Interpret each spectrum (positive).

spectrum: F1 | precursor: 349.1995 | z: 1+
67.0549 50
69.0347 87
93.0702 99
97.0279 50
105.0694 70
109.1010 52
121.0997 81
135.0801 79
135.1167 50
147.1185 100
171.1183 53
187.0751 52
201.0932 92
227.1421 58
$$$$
Composition C20H29O5+; not identified further. (p = 0.96). Retention 395 s.
Assigned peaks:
  67.0549: C5H7+
  93.0702: C7H9+
  97.0279: C5H5O2+
  105.0694: C8H9+
  109.1010: C8H13+
  135.0801: C9H11O+
  135.1167: C10H15+
  187.0751: C12H11O2+
  227.1421: C16H19O+

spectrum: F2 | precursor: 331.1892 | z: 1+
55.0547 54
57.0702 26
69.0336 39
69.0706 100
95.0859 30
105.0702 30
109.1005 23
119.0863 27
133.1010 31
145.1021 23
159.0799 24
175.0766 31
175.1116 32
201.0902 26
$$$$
Ion C20H27O4+, likely [M+H]+ of C20H26O4; structure open. (p = 0.78). Retention 396 s.
Assigned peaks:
  55.0547: C4H7+
  57.0702: C4H9+
  69.0336: C4H5O+
  69.0706: C5H9+
  95.0859: C7H11+
  105.0702: C8H9+
  109.1005: C8H13+
  119.0863: C9H11+
  133.1010: C10H13+
  145.1021: C11H13+
  159.0799: C11H11O+
  175.1116: C12H15O+
  201.0902: C13H13O2+

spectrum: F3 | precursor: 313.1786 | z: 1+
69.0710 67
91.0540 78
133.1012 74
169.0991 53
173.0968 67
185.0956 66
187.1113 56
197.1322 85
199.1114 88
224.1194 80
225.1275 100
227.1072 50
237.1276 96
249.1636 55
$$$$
Ion C20H25O3+, likely [M+H]+ of C20H24O3; structure open. (p = 0.83). Retention 396 s.
Assigned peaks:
  91.0540: C7H7+
  133.1012: C10H13+
  173.0968: C12H13O+
  185.0956: C13H13O+
  187.1113: C13H15O+
  197.1322: C15H17+
  199.1114: C14H15O+
  224.1194: C16H16O+•
  225.1275: C16H17O+ loss of C4H8O2
  227.1072: C15H15O2+ loss of C5H10O
  237.1276: C17H17O+ loss of C3H8O2
  249.1636: C19H21+ loss of CH2O2 + H2O

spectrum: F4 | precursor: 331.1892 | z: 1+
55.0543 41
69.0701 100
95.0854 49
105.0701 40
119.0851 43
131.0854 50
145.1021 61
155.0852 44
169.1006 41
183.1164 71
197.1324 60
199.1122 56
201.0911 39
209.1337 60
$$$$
Ion C20H27O4+, likely [M+H]+ of C20H26O4; structure open. (p = 0.71). Retention 397 s.
Assigned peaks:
  55.0543: C4H7+
  69.0701: C5H9+
  95.0854: C7H11+
  105.0701: C8H9+
  119.0851: C9H11+
  131.0854: C10H11+
  145.1021: C11H13+
  155.0852: C12H11+
  169.1006: C13H13+
  183.1164: C14H15+
  197.1324: C15H17+
  199.1122: C14H15O+
  201.0911: C13H13O2+

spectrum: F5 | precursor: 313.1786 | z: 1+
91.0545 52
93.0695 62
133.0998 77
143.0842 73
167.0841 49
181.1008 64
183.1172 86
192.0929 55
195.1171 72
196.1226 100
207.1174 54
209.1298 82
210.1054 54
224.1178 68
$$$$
Composition C20H25O3+; not identified further. Retention 397 s.

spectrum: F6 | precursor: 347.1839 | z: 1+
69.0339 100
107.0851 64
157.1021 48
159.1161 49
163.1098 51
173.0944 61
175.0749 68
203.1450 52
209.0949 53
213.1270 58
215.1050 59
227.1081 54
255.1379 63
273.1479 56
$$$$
Composition C20H27O5+; not identified further. Retention 397 s.

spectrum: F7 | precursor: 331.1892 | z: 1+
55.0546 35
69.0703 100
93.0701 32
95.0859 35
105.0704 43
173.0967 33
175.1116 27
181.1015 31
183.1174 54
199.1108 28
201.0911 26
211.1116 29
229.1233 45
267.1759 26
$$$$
Ion C20H27O4+, likely [M+H]+ of C20H26O4; structure open. (p = 0.78). Retention 399 s.
Assigned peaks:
  55.0546: C4H7+
  69.0703: C5H9+
  93.0701: C7H9+
  95.0859: C7H11+
  105.0704: C8H9+
  173.0967: C12H13O+
  175.1116: C12H15O+
  181.1015: C14H13+
  183.1174: C14H15+
  201.0911: C13H13O2+
  211.1116: C15H15O+
  229.1233: C15H17O2+

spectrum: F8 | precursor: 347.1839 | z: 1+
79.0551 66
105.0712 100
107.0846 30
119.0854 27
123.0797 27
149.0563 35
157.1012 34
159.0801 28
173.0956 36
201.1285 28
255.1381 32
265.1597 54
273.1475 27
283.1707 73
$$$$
Composition C20H27O5+; not identified further. (p = 0.95). Retention 400 s.
Assigned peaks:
  79.0551: C6H7+
  119.0854: C9H11+
  123.0797: C8H11O+
  157.1012: C12H13+
  159.0801: C11H11O+
  173.0956: C12H13O+
  201.1285: C14H17O+
  255.1381: C17H19O2+ loss of C3H8O3
  265.1597: C19H21O+ loss of CH6O4
  273.1475: C17H21O3+ loss of C3H6O2
  283.1707: C19H23O2+ loss of CH2O2 + H2O

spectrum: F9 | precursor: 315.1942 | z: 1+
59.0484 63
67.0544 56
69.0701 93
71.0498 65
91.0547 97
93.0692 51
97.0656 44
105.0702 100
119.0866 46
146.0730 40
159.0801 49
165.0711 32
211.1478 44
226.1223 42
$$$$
Ion C20H27O3+, likely [M+H]+ of C20H26O3; structure open. (p = 0.84). Retention 400 s.
Assigned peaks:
  59.0484: C3H7O+
  67.0544: C5H7+
  69.0701: C5H9+
  71.0498: C4H7O+
  91.0547: C7H7+
  93.0692: C7H9+
  97.0656: C6H9O+
  105.0702: C8H9+
  146.0730: C10H10O+•
  159.0801: C11H11O+
  211.1478: C16H19+
Ranked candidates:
  4-Oxoretinoic acid, CC(C=CC1=C(C)C(=O)CCC1(C)C)=CC=CC(C)=CC(=O)O as [M+H]+ (16%)
  xeniolide A, C=C1CC(O)C=C(C)CCC2C(=CC=CC(C)(C)O)C(=O)OCC12 as [M+H-H2O]+ (5%)
  C=C1CC=CC(C)(O)CCC2C(=CC=CC(C)(C)O)C(=O)OCC12 as [M+H-H2O]+ (4%)
  not listed (75%)

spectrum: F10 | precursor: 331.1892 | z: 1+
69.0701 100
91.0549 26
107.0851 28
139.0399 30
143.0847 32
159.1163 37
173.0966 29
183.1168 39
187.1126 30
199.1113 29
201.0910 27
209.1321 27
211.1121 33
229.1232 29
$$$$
Ion C20H27O4+, likely [M+H]+ of C20H26O4; structure open. (p = 0.83). Retention 400 s.
Assigned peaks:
  69.0701: C5H9+
  91.0549: C7H7+
  107.0851: C8H11+
  139.0399: C7H7O3+
  143.0847: C11H11+
  159.1163: C12H15+
  173.0966: C12H13O+
  183.1168: C14H15+
  187.1126: C13H15O+
  199.1113: C14H15O+
  201.0910: C13H13O2+
  209.1321: C16H17+
  211.1121: C15H15O+
  229.1232: C15H17O2+

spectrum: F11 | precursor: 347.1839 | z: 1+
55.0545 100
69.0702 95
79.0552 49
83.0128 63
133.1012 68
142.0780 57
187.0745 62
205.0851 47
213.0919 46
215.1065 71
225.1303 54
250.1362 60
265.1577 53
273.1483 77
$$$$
Ion C20H27O5+, likely [M+H]+ of C20H26O5; structure open. (p = 0.71). Retention 401 s.
Assigned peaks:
  55.0545: C4H7+
  69.0702: C5H9+
  79.0552: C6H7+
  83.0128: C4H3O2+
  133.1012: C10H13+
  142.0780: C11H10+•
  187.0745: C12H11O2+
  205.0851: C12H13O3+
  213.0919: C14H13O2+
  215.1065: C14H15O2+
  250.1362: C18H18O+•
  265.1577: C19H21O+ loss of CH6O4
  273.1483: C17H21O3+ loss of C3H6O2

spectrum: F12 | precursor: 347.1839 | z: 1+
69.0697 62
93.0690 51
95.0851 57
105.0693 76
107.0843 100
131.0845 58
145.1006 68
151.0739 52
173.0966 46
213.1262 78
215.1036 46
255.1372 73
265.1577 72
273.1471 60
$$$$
Composition C20H27O5+; not identified further. Retention 402 s.

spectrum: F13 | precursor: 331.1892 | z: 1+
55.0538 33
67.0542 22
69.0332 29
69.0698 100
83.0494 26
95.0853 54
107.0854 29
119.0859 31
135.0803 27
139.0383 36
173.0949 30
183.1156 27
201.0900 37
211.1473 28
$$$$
Ion C20H27O4+, likely [M+H]+ of C20H26O4; structure open. (p = 0.83). Retention 402 s.
Assigned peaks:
  55.0538: C4H7+
  67.0542: C5H7+
  69.0332: C4H5O+
  69.0698: C5H9+
  83.0494: C5H7O+
  95.0853: C7H11+
  107.0854: C8H11+
  119.0859: C9H11+
  135.0803: C9H11O+
  139.0383: C7H7O3+
  211.1473: C16H19+

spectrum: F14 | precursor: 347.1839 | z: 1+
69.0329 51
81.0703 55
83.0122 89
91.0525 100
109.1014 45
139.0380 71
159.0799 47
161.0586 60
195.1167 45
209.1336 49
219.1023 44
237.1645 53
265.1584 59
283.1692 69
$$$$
Composition C20H27O5+; not identified further. (p = 0.94). Retention 403 s.
Assigned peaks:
  69.0329: C4H5O+
  81.0703: C6H9+
  83.0122: C4H3O2+
  109.1014: C8H13+
  159.0799: C11H11O+
  195.1167: C15H15+
  219.1023: C13H15O3+
  237.1645: C18H21+
  265.1584: C19H21O+ loss of CH6O4
  283.1692: C19H23O2+ loss of CH2O2 + H2O

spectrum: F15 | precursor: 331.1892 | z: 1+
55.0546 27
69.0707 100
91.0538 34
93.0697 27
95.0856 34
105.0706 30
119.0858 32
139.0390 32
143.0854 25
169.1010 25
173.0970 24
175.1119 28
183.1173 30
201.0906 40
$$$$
Ion C20H27O4+, likely [M+H]+ of C20H26O4; structure open. (p = 0.83). Retention 403 s.
Assigned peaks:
  55.0546: C4H7+
  69.0707: C5H9+
  91.0538: C7H7+
  93.0697: C7H9+
  95.0856: C7H11+
  105.0706: C8H9+
  119.0858: C9H11+
  139.0390: C7H7O3+
  143.0854: C11H11+
  169.1010: C13H13+
  173.0970: C12H13O+
  175.1119: C12H15O+
  183.1173: C14H15+
  201.0906: C13H13O2+

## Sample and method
Species: Sandwithia guyanensis
Acquired on: 6520 Quadrupole Time-of-Flight LC/MS
Study design: Untargeted LC-MS/MS profiling of a Sandwithia guyanensis bark extract and its chromatographic fractions. The runs are fractions of one extract, so no group comparison is designed.
Preparation in this study: Bark extract fractionated chromatographically; fractions analysed by LC-MS/MS in positive mode on an Agilent 6520 QTOF.
Fraction: F13
Material: bark
Dataset: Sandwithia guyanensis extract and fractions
